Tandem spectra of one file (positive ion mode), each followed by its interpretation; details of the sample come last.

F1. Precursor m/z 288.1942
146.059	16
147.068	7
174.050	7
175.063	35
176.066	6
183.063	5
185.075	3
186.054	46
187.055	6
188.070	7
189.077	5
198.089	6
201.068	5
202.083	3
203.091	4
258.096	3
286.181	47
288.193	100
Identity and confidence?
Ion formula probably C18H26NO2+. This scan alone may not settle the call. tR 8.0 min.

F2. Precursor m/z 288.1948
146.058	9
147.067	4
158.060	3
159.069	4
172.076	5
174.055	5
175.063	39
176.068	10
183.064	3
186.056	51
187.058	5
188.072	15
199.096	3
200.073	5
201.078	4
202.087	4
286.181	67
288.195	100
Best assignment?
Composition C18H26NO2+; not identified further. tR 7.9 min.

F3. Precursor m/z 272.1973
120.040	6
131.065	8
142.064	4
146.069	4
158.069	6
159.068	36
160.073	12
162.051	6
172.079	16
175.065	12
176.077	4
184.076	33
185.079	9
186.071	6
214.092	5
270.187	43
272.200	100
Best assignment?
Reads as magnesium adduct ion (MgC13H27N3Na+). This scan alone may not settle the call. (p = 0.57). tR 7.8 min.

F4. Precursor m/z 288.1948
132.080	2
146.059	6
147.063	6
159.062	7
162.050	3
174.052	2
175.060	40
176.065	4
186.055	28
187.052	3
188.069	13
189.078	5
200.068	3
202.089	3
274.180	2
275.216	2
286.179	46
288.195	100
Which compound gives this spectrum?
Ion formula probably C18H26NO2+. This scan alone may not settle the call. tR 8.1 min.

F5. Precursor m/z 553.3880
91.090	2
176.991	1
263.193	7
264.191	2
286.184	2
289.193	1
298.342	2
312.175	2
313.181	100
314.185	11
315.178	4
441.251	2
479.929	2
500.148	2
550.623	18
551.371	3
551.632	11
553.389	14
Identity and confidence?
Ion formula probably C30H58NaO5S+. (p = 0.71). tR 7.7 min.
Chance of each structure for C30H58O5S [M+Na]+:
- Didodecyl 3,3'-sulphinylbispropionate, CCCCCCCCCCCCOC(=O)CC[S+]([O-])CCC(=O)OCCCCCCCCCCCC (0.37)
- other (0.63)

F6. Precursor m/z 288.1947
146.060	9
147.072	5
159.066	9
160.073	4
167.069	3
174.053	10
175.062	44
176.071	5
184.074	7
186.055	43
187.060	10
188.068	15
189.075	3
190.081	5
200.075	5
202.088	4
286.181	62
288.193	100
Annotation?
Composition C18H26NO2+; not identified further. tR 7.3 min.

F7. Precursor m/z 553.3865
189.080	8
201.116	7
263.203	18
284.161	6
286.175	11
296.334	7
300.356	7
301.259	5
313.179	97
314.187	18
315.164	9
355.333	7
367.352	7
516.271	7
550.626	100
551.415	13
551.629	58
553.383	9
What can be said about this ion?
Ion formula probably C30H58NaO5S+. Another ion of the same compound would help confirm this. Much of the strong signal is not assigned to this ion. tR 7.8 min.

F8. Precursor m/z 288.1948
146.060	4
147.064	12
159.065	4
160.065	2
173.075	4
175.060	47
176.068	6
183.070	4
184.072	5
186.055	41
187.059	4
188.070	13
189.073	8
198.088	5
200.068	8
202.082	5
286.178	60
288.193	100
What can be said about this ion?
Ion formula probably C18H26NO2+. This scan alone may not settle the call. tR 8.0 min.

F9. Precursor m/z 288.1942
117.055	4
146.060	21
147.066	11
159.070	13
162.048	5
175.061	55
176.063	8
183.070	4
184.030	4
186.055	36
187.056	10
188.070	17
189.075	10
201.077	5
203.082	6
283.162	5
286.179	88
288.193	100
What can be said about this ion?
Composition C18H26NO2+; not identified further. tR 7.5 min.

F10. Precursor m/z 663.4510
251.050	12
327.078	17
328.085	5
383.149	40
384.145	6
438.326	8
439.207	46 <C26H32O4P+>
440.212	19
495.267	100 <C30H40O4P+ (loss of C12H24)>
496.271	24
497.268	15
551.329	62 <C34H48O4P+ (loss of C8H16)>
552.331	31
553.343	15 <C34H50O4P+ (loss of C8H14)>
573.049	7
607.389	40 <C38H56O4P+ (loss of C4H8)>
608.396	15
661.461	9
What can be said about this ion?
[M+H]+ of C42H63O4P, probably Tris(2,4-di-tert-butylphenyl)phosphate, CC(C)(C)c1ccc(OP(=O)(Oc2ccc(C(C)(C)C)cc2C(C)(C)C)Oc2ccc(C(C)(C)C)cc2C(C)(C)C)c(C(C)(C)C)c1. Class: Organic phosphoric acids and derivatives. (p = 0.81). tR 7.3 min.
Chance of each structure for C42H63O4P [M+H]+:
- Tris(2,4-di-tert-butylphenyl)phosphate, CC(C)(C)c1ccc(OP(=O)(Oc2ccc(C(C)(C)C)cc2C(C)(C)C)Oc2ccc(C(C)(C)C)cc2C(C)(C)C)c(C(C)(C)C)c1 (0.81)
- other (0.19)

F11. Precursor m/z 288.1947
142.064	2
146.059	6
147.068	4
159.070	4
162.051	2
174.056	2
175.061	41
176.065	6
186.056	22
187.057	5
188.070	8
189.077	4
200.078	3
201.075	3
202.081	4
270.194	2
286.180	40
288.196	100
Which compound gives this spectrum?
Composition C18H26NO2+; not identified further. tR 7.6 min.

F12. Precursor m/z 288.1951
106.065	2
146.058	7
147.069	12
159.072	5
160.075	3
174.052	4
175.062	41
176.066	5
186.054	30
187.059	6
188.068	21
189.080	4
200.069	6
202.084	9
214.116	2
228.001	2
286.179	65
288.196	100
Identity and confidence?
Composition C18H26NO2+; not identified further. tR 7.5 min.

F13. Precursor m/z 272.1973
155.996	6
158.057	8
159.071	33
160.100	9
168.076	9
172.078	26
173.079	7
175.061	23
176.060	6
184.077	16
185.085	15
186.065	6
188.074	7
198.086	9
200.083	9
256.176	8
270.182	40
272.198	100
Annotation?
Reads as magnesium adduct ion (MgC13H27N3Na+). This scan alone may not settle the call. (p = 0.52). tR 7.6 min.

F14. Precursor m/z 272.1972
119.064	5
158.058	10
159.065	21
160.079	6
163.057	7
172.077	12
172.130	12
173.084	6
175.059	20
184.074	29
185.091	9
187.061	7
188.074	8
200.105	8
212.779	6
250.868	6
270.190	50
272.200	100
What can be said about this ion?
Reads as magnesium adduct ion (MgC13H27N3Na+). This scan alone may not settle the call. (p = 0.54). tR 7.7 min.

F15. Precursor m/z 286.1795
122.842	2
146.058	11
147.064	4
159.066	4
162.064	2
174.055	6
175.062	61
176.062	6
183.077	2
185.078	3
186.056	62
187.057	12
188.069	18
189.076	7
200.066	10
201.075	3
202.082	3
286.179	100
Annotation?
Reads as calcium adduct ion (CaC15H29NNa+). (p = 0.79). tR 7.1 min.

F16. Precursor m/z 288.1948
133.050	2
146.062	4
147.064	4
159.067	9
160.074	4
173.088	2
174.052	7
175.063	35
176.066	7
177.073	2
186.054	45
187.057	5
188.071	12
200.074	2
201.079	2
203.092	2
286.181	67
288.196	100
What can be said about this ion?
Composition C18H26NO2+; not identified further. tR 7.7 min.

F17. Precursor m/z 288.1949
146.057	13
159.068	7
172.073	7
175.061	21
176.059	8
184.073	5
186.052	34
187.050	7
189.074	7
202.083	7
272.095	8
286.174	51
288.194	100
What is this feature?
Ion formula probably C18H26NO2+. This scan alone may not settle the call. tR 7.4 min.

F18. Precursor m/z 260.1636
146.057	7
147.066	7
159.068	16
161.076	5
162.065	3
172.079	2
174.053	3
175.064	68
176.069	8
177.076	3
186.055	9
188.072	7 <C11H10NO2+ (loss of C5H12)>
189.080	4
198.090	3 <C13H12NO+ (loss of C3H10O)>
200.064	3
230.143	3
258.149	8
260.163	100 <C16H22NO2+ (precursor)>
What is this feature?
Likely formula C16H21NO2 ([M+H]+, ion C16H22NO2+). (p = 0.75). tR 7.5 min.
Chance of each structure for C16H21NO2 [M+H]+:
- 2-heptyl-3-hydroxy-4(1H)-Quinolone, CCCCCCCc1nc2ccccc2c(O)c1O (0.25)
- other (0.75)

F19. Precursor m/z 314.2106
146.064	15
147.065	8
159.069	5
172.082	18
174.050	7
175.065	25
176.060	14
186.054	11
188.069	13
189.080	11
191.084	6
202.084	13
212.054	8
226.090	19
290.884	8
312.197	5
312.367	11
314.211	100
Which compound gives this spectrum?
Likely formula C20H27NO2 ([M+H]+, ion C20H28NO2+). tR 7.9 min.

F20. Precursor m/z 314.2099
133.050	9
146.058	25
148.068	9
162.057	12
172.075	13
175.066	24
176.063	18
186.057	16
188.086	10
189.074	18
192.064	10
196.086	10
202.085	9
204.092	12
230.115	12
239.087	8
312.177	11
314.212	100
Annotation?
Ion formula probably C20H28NO2+. This scan alone may not settle the call. tR 7.9 min.

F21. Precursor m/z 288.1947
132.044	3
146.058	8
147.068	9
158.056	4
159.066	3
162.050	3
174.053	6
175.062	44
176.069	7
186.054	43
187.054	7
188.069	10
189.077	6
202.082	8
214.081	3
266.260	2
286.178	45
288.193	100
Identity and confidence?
Composition C18H26NO2+; not identified further. tR 7.5 min.

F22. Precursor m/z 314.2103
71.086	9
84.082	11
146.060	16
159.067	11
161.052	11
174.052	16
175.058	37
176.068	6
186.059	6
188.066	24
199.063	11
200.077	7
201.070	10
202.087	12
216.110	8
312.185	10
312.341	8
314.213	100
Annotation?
Likely formula C20H27NO2 ([M+H]+, ion C20H28NO2+). tR 7.3 min.

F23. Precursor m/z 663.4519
147.114	11
251.048	11
307.114	7 <C23H15O+>
327.077	16
383.141	36 <C22H24O4P+>
384.150	8
439.203	74 <C26H32O4P+>
440.206	37
441.207	11
495.260	99 <C30H40O4P+ (loss of C12H24)>
496.262	30
497.266	7
551.327	100 <C34H48O4P+ (loss of C8H16)>
552.324	29
553.338	8 <C34H50O4P+ (loss of C8H14)>
607.386	46 <C38H56O4P+ (loss of C4H8)>
608.383	25
609.394	8
Identity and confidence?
[M+H]+ of C42H63O4P, probably Tris(2,4-di-tert-butylphenyl)phosphate, CC(C)(C)c1ccc(OP(=O)(Oc2ccc(C(C)(C)C)cc2C(C)(C)C)Oc2ccc(C(C)(C)C)cc2C(C)(C)C)c(C(C)(C)C)c1. Class: Organic phosphoric acids and derivatives. (p = 0.83). tR 7.4 min.
Chance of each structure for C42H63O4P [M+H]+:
- Tris(2,4-di-tert-butylphenyl)phosphate, CC(C)(C)c1ccc(OP(=O)(Oc2ccc(C(C)(C)C)cc2C(C)(C)C)Oc2ccc(C(C)(C)C)cc2C(C)(C)C)c(C(C)(C)C)c1 (0.83)
- other (0.17)

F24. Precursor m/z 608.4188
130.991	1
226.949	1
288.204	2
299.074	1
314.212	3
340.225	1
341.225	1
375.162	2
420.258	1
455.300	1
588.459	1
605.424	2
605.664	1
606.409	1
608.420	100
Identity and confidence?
Ion formula probably C36H60NNaO3P+. Another ion of the same compound would help confirm this. tR 8.1 min.

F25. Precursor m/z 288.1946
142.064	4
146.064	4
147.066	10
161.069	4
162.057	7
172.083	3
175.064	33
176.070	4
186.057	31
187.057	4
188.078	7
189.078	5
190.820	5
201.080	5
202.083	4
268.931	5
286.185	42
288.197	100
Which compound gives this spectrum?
Ion formula probably C18H26NO2+. This scan alone may not settle the call. tR 7.3 min.

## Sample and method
Source: Pseudomonas aeruginosa
Mass spectrometer: microTOF LC
Preparation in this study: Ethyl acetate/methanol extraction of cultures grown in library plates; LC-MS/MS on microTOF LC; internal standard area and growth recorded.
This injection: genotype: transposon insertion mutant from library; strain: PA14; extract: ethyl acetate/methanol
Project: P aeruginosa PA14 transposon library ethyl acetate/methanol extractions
Tags: proteomics
